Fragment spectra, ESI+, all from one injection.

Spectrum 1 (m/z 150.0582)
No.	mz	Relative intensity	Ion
1	102.056	0.06	C4H8NO2+
2	104.054	0.38
3	105.056	0.02
4	110.033	0.01
5	122.067	0.02
6	128.019	0.01
7	133.032	0.45	C5H9O2S+
8	134.041	0.01
9	135.030	0.06
10	150.058	1.00	C5H12NO2S+ precursor
Call: [M+H]+ of C5H11NO2S, probably Methionine, CSCCC(N)C(=O)O. Likely class: Carboxylic acids and derivatives. This scan alone may not settle the call. It comes off at 23 s.
Chance of each structure for C5H11NO2S [M+H]+: 0.85 Methionine, CSCCC(N)C(=O)O | 0.15 other

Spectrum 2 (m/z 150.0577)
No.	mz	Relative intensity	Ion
1	84.045	0.03	C4H6NO+
2	102.054	0.07	C4H8NO2+
3	104.053	0.44	C4H10NS+
4	109.999	0.02
5	110.030	0.02
6	113.062	0.01
7	128.017	0.02
8	129.081	0.02
9	131.052	0.02
10	133.031	0.42	C5H9O2S+
11	134.036	0.04
12	135.029	0.02
13	135.053	0.02
14	150.058	1.00	C5H12NO2S+ precursor
Call: [M+H]+ of C5H11NO2S, probably Methionine, CSCCC(N)C(=O)O. Likely class: Carboxylic acids and derivatives. This scan alone may not settle the call. It comes off at 24 s.
Chance of each structure for C5H11NO2S [M+H]+: 0.80 Methionine, CSCCC(N)C(=O)O | 0.20 other

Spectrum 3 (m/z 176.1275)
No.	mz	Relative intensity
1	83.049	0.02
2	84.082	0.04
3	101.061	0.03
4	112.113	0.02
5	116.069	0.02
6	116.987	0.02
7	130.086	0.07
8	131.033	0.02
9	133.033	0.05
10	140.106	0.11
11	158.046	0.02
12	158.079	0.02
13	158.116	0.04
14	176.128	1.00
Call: C8H18NO3+; most likely C8H17NO3 as [M+H]+. No structure assigned. It comes off at 24 s.

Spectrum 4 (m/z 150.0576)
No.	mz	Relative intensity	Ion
1	94.067	0.02
2	97.027	0.02
3	102.057	0.10
4	104.053	0.57	C4H10NS+
5	110.010	0.03
6	110.033	0.02
7	117.040	0.03
8	131.069	0.02
9	133.031	0.66	C5H9O2S+
10	134.039	0.02
11	135.027	0.06
12	145.021	0.03
13	146.035	0.02
14	150.057	1.00	C5H12NO2S+ precursor
Call: [M+H]+ of C5H11NO2S, probably Methionine, CSCCC(N)C(=O)O. Likely class: Carboxylic acids and derivatives. This scan alone may not settle the call. It comes off at 25 s.
Chance of each structure for C5H11NO2S [M+H]+: 0.78 Methionine, CSCCC(N)C(=O)O | 0.22 other

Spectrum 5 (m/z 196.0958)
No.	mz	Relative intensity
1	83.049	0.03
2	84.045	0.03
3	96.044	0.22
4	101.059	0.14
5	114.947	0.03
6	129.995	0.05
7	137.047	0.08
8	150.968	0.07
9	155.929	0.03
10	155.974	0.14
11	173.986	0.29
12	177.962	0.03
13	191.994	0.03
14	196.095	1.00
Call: Best ion formula, uncertain: C10H14NO3+. It comes off at 26 s.

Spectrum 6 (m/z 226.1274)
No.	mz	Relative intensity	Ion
1	85.029	0.39	C4H5O2+
2	91.041	0.11
3	97.030	0.09
4	98.977	0.15
5	112.050	0.11
6	125.075	0.07
7	145.047	0.61
8	163.059	1.00	C6H11O5+
9	164.067	0.06
10	180.085	0.08	C6H14NO5+
11	197.036	0.07
12	205.018	0.09
13	209.098	0.17
14	210.078	0.08
Call: C8H20NO6+; most likely C8H16O6 as [M+NH4]+. No structure assigned. This scan alone may not settle the call. It comes off at 27 s.
Chance of each structure for C8H16O6 [M+NH4]+: 0.31 Eleutheroside C, CCOC1OC(CO)C(O)C(O)C1O | 0.03 Ethyl alpha-fructofuranoside, CCOC1(CO)OC(CO)C(O)C1O | 0.66 other

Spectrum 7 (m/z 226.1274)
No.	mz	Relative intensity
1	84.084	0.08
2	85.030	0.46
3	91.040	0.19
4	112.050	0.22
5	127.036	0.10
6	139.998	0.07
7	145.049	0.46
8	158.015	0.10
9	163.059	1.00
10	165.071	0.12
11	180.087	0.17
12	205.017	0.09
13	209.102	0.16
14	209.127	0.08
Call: Small ions: 112.050 C4H6N3O+, 91.040 C3H7O3+. It comes off at 28 s.

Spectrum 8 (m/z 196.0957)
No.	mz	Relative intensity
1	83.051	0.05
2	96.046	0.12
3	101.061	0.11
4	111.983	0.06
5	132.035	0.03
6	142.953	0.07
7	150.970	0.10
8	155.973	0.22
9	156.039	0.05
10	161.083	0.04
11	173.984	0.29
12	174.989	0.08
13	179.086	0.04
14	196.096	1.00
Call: Best ion formula, uncertain: C10H14NO3+. This scan alone may not settle the call. It comes off at 28 s.

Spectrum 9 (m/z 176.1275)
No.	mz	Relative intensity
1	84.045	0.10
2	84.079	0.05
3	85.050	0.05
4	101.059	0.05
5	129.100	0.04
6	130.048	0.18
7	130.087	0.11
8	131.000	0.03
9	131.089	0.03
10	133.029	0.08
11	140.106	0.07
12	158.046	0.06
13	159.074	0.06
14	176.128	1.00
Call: C8H18NO3+; most likely C8H17NO3 as [M+H]+. No structure assigned. It comes off at 28 s.

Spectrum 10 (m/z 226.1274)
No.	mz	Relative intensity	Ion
1	85.031	0.22
2	98.976	0.06
3	108.049	0.06
4	112.050	0.06
5	124.026	0.05
6	127.040	0.19
7	145.049	0.55	C6H9O4+
8	157.070	0.06
9	163.060	1.00	C6H11O5+
10	164.066	0.05
11	183.075	0.05
12	194.032	0.07
13	209.105	0.08
14	209.129	0.08
Call: Best ion formula, uncertain: C8H20NO6+. This scan alone may not settle the call. It comes off at 29 s.

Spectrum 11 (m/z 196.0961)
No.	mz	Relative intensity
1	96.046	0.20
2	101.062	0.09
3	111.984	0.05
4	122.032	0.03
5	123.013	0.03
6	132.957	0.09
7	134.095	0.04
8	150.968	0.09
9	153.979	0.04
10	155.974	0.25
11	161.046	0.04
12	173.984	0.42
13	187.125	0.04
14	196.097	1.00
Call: Best ion formula, uncertain: C10H14NO3+. This scan alone may not settle the call. It comes off at 29 s.

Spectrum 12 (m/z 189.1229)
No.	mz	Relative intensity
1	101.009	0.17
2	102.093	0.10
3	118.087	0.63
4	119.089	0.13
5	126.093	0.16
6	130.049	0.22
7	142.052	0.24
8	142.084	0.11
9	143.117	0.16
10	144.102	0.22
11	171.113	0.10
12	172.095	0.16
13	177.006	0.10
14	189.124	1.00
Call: C8H17N2O3+; most likely C8H16N2O3 as [M+H]+. No structure assigned. It comes off at 29 s.

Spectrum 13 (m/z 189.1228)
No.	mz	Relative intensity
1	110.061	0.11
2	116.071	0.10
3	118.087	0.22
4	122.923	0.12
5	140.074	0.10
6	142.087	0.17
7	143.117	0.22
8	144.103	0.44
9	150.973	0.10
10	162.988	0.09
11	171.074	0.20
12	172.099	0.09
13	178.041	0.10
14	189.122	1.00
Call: C8H17N2O3+; most likely C8H16N2O3 as [M+H]+. No structure assigned. It comes off at 30 s.

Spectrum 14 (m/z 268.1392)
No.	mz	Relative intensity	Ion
1	85.030	0.08
2	86.098	0.07
3	87.105	0.06
4	110.070	0.09	C5H8N3+
5	119.033	0.04
6	132.103	0.19
7	137.046	1.00	C5H5N4O+
8	162.067	0.04
9	164.036	0.05
10	179.043	0.03
11	197.054	0.08
12	251.062	0.03
13	252.140	0.04
14	266.118	0.03
Call: C11H18N5O3+; most likely C11H17N5O3 as [M+H]+. No structure assigned. This scan alone may not settle the call. It comes off at 30 s.

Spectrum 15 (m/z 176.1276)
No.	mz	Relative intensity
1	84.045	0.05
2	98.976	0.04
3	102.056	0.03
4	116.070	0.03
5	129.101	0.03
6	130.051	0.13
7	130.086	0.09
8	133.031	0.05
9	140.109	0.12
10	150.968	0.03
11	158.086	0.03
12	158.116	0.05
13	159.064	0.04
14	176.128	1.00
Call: C8H18NO3+; most likely C8H17NO3 as [M+H]+. No structure assigned. It comes off at 31 s.

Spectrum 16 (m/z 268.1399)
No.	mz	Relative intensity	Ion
1	86.094	0.08
2	110.070	0.13
3	132.103	0.27	C6H14NO2+
4	137.045	1.00	C5H5N4O+
5	138.047	0.15
6	159.023	0.06
7	176.107	0.07
8	197.054	0.12	C6H7N5O3+•
9	206.993	0.08
10	228.050	0.09
11	228.075	0.06
12	251.100	0.06
13	251.155	0.08
14	260.065	0.06
Call: C11H18N5O3+; most likely C11H17N5O3 as [M+H]+. No structure assigned. Likely class: Carboxylic acids and derivatives. This scan alone may not settle the call. It comes off at 31 s.

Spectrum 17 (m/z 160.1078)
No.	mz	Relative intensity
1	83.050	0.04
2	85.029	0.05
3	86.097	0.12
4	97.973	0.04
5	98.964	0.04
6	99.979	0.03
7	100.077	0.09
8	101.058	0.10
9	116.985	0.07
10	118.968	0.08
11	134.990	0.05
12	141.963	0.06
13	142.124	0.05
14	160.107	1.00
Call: Best ion formula, uncertain: C6H14N3O2+. This spectrum alone may not be enough to confirm it. It comes off at 33 s.

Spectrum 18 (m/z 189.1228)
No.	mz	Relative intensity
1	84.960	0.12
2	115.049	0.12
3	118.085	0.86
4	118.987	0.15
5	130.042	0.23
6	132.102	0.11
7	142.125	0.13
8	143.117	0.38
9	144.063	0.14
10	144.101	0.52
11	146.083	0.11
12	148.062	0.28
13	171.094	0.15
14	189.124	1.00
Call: C8H17N2O3+; most likely C8H16N2O3 as [M+H]+. No structure assigned. It comes off at 33 s.

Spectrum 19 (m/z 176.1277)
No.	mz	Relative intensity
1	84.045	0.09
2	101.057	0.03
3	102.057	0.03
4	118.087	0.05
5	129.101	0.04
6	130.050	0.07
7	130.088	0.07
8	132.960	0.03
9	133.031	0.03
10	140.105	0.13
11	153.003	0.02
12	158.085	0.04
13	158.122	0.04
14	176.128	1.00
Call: C8H18NO3+; most likely C8H17NO3 as [M+H]+. No structure assigned. It comes off at 34 s.

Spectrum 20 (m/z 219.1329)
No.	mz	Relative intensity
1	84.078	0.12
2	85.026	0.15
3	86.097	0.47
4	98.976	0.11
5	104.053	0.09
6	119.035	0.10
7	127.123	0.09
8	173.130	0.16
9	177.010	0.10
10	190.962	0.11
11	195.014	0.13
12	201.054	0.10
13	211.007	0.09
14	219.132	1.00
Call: Small ions: 127.123 C7H15N2+, 86.097 C5H12N+. Commonly read as 86.097 (leucine or isoleucine immonium), though other structures fit. It comes off at 34 s.

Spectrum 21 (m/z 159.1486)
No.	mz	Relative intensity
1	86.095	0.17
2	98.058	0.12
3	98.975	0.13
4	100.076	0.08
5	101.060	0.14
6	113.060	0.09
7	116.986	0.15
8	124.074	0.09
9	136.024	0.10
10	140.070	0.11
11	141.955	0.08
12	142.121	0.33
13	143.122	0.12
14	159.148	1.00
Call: C8H19N2O+; most likely C8H18N2O as [M+H]+. No structure assigned. It comes off at 34 s.

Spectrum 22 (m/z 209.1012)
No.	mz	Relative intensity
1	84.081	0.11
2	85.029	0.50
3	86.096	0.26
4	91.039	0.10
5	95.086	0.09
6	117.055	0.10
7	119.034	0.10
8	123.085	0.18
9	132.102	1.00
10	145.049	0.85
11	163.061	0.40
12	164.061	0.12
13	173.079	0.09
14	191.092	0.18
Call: Small ions: 132.102 C6H14NO2+, 117.055 C5H9O3+, 95.086 C7H11+, 91.039 C3H7O3+, 86.096 C5H12N+, 84.081 C5H10N+. Commonly read as 86.096 (leucine or isoleucine immonium), though other structures fit. It comes off at 34 s.

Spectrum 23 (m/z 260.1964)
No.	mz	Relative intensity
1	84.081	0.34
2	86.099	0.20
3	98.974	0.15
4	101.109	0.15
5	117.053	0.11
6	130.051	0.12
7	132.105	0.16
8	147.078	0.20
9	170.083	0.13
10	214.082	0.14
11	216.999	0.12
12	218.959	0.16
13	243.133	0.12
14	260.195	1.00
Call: Composition C12H26N3O3+; not identified further. This scan alone may not settle the call. It comes off at 35 s.

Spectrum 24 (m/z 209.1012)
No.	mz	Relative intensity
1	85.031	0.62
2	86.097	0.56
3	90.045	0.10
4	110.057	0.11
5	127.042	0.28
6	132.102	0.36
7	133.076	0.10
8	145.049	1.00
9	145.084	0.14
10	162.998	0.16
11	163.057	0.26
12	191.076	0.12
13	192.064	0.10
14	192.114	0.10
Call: Small ions: 132.102 C6H14NO2+, 86.097 C5H12N+. Commonly read as 86.097 (leucine or isoleucine immonium), though other structures fit. It comes off at 35 s.

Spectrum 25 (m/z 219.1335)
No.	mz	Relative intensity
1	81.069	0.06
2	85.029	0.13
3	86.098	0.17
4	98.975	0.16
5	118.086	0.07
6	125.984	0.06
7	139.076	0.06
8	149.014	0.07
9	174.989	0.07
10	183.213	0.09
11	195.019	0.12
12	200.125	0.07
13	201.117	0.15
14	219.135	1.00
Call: Composition C9H19N2O4+; not identified further. This scan alone may not settle the call. It comes off at 36 s.

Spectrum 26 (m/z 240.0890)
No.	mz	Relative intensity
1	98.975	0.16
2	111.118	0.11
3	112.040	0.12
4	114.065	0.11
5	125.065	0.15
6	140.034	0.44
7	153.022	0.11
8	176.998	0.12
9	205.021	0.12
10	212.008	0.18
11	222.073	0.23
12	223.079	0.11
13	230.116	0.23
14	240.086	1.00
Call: Small ions: 114.065 C4H8N3O+, 112.040 C5H6NO2+. It comes off at 36 s.

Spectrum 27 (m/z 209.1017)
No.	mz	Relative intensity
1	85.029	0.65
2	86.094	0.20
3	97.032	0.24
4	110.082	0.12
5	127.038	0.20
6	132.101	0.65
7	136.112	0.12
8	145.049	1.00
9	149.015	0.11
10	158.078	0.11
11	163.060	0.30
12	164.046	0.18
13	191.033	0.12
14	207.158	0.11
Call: C8H17O6+; most likely C8H16O6 as [M+H]+. No structure assigned. It comes off at 37 s.

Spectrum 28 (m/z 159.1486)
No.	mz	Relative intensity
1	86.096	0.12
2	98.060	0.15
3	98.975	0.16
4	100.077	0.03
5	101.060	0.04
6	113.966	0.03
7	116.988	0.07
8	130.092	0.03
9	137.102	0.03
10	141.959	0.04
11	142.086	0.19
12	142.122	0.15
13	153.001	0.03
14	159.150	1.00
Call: C8H19N2O+; most likely C8H18N2O as [M+H]+. No structure assigned. It comes off at 39 s.

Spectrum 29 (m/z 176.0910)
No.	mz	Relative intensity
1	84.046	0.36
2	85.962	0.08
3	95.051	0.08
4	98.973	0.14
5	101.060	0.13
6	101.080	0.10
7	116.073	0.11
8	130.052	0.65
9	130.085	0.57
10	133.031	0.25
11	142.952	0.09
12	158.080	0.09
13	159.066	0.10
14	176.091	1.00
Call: C7H14NO4+; most likely C7H13NO4 as [M+H]+. No structure assigned. It comes off at 39 s.

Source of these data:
Organism or sample type: Mus musculus
Mass spectrometer: maXis
Preparation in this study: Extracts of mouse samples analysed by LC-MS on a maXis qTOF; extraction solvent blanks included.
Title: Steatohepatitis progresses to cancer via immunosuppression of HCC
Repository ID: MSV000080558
